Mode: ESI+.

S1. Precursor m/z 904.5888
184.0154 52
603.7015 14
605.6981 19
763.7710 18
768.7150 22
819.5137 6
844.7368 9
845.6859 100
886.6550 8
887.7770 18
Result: Tentative composition C47H87NO13P+. Some main peaks are unassigned, so the spectrum may be mixed. Elutes at 3680 s.

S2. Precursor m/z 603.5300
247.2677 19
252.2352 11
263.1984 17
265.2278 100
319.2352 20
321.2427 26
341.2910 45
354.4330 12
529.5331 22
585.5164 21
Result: Tentative composition C39H71O4+. This scan alone may not settle the call. Elutes at 3694 s.

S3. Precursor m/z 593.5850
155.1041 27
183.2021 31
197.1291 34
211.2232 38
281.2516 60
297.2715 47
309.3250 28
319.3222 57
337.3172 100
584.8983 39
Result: Tentative composition C39H77O3+. Another ion of the same compound would help confirm this. Some main peaks are unassigned, so the spectrum may be mixed. Elutes at 3750 s.

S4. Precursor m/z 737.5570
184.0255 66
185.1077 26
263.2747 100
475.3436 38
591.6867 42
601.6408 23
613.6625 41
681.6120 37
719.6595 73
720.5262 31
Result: Tentative composition C42H78N2O6P+. This scan alone may not settle the call. Elutes at 3749 s.

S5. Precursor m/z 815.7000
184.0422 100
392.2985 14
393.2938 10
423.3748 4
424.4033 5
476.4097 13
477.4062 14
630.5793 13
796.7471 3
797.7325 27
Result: Tentative composition C47H96N2O6P+. This scan alone may not settle the call. Elutes at 3732 s.

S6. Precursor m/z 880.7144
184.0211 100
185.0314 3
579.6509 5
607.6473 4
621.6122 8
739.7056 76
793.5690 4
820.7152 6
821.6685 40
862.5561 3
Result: Tentative composition C52H99NO7P+. Confidence 0.52. Elutes at 3635 s.
Peaks:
- 739.7056 C47H96O3P+
- 821.6685 C49H92NO6P+•

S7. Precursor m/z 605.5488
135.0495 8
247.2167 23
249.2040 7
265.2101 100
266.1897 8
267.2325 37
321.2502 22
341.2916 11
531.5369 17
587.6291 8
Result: Tentative composition C39H73O4+. Elutes at 3674 s.

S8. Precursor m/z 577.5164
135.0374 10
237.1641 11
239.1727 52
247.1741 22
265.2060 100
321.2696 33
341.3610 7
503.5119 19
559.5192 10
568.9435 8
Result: Composition C37H69O4+; not identified further. This scan alone may not settle the call. Some main peaks are unassigned, so the spectrum may be mixed. Elutes at 3744 s.

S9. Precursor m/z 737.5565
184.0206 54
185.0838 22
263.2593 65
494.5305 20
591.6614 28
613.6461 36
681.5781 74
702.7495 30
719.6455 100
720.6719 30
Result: Tentative composition C42H78N2O6P+. This scan alone may not settle the call. Elutes at 3662 s.

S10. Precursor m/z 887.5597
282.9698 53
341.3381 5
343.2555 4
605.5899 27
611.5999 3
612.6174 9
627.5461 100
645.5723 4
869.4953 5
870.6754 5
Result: Ion C45H85NaO13P+, likely [M+Na]+ of C45H85O13P; structure open. Class: Glycerophospholipids. This scan alone may not settle the call. Confidence 0.93. Elutes at 3757 s.

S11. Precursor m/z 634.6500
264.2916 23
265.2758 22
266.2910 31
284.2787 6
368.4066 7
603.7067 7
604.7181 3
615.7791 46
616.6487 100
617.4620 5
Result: Tentative composition C42H84NO2+. This scan alone may not settle the call. Elutes at 3644 s.

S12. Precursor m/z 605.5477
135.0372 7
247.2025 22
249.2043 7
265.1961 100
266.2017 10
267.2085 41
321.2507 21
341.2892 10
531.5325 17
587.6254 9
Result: Tentative composition C39H73O4+. Elutes at 3741 s.

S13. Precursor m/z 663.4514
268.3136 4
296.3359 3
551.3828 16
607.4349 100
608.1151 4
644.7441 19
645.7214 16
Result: Composition C42H64O4P+; not identified further. This scan alone may not settle the call. Some main peaks are unassigned, so the spectrum may be mixed. Elutes at 3723 s.

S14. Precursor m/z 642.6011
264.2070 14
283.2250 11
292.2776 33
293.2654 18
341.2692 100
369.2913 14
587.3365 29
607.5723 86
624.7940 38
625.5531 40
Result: Tentative composition C39H80NO5+. Elutes at 3621 s.

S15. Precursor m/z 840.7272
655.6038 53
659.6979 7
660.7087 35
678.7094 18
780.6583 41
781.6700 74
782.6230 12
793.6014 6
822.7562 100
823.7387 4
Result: Composition C50H98NO8+; not identified further. This scan alone may not settle the call. Some main peaks are unassigned, so the spectrum may be mixed. Elutes at 3641 s.

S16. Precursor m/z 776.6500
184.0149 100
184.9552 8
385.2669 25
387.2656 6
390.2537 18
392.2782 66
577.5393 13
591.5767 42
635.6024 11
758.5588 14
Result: Tentative composition C44H91NO7P+. Confidence 0.53. Elutes at 3663 s.
Peaks:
- 184.0149 C7H7NO3P+
- 392.2782 C23H38NO4+

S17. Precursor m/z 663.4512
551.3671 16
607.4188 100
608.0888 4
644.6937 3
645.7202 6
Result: Composition C42H64O4P+; not identified further. This scan alone may not settle the call. Some main peaks are unassigned, so the spectrum may be mixed. Elutes at 3660 s.

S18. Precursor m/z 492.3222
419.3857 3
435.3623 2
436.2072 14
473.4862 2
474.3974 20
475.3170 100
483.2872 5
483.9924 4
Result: Tentative composition C28H47NO4P+. Another ion of the same compound would help confirm this. Elutes at 3726 s.

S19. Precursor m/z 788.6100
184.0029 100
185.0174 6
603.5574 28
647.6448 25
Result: Tentative composition C44H87NO8P+. This scan alone may not settle the call. Elutes at 3654 s.

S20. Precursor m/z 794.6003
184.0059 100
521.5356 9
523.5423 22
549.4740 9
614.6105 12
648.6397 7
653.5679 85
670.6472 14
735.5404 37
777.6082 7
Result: Tentative composition C46H85NO7P+. This scan alone may not settle the call. Confidence 0.72. Elutes at 3729 s.
Peaks:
- 523.5423 C35H71O2+
- 670.6472 C45H84NO2+

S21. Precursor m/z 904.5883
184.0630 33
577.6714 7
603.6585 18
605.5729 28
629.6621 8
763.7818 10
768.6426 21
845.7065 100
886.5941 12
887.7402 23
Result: Tentative composition C47H87NO13P+. Some main peaks are unassigned, so the spectrum may be mixed. Elutes at 3748 s.

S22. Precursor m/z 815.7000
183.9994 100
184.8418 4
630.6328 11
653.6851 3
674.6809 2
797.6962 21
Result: Tentatively the lipid SM 42:1;O2 (C47H95N2O6P, [M+H]+). This scan alone may not settle the call. Confidence 0.63. Elutes at 3666 s.
Peaks:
- 183.9994 C3H7NO6P+

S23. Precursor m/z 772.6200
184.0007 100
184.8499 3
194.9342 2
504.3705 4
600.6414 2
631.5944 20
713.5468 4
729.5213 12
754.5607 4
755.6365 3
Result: Tentative composition C44H87NO7P+. Elutes at 3713 s.
Peaks:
- 184.0007 C3H7NO6P+

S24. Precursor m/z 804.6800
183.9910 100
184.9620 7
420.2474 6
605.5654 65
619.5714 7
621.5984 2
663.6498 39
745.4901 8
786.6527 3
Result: Tentative composition C46H95NO7P+. Confidence 0.59. Elutes at 3671 s.
Peaks:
- 605.5654 C36H78O4P+

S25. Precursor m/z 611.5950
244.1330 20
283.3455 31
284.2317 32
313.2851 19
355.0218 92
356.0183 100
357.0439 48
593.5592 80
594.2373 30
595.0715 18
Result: Tentative composition C39H79O4+. This scan alone may not settle the call. Some main peaks are unassigned, so the spectrum may be mixed. Elutes at 3753 s.

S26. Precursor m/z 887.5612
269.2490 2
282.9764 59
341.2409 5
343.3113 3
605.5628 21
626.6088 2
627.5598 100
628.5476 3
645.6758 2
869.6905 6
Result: Tentatively the lipid PI 38:4 (C47H83O13P, [M+H]+). This scan alone may not settle the call. Confidence 0.67. Elutes at 3685 s.

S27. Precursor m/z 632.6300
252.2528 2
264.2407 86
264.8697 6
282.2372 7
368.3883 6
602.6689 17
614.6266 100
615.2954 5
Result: Tentative composition C42H82NO2+. This scan alone may not settle the call. Some main peaks are unassigned, so the spectrum may be mixed. Elutes at 3631 s.

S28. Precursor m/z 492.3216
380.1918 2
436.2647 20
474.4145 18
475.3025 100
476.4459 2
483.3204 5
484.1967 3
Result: Tentative composition C28H47NO4P+. Another ion of the same compound would help confirm this. Elutes at 3627 s.

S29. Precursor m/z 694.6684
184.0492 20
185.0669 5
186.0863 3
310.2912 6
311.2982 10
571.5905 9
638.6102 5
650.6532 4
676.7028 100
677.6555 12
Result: Tentative composition C44H88NO4+. Another ion of the same compound would help confirm this. Some main peaks are unassigned, so the spectrum may be mixed. Elutes at 3724 s.

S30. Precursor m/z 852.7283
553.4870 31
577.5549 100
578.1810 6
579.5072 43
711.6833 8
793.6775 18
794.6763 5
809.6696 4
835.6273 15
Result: Tentative composition C51H98NO8+. Elutes at 3703 s.
Peaks:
- 577.5549 C38H73O3+
- 711.6833 C45H91O5+
- 793.6775 C48H91NO7+•

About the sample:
Organism or sample type: Homo sapiens
Mass spectrometer: LTQ Orbitrap Velos
Preparation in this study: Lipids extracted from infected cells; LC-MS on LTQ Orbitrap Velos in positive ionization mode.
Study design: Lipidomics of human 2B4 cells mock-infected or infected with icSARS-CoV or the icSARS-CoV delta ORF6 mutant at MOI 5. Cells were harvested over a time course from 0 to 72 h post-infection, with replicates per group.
Material: cells
Time: 36 h post-infection
Dose: MOI 5
Method: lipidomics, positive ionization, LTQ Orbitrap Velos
Treatment: icSARS-CoV infection
Strain: 2B4
Title: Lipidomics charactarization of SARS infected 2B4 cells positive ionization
Keywords: proteomics
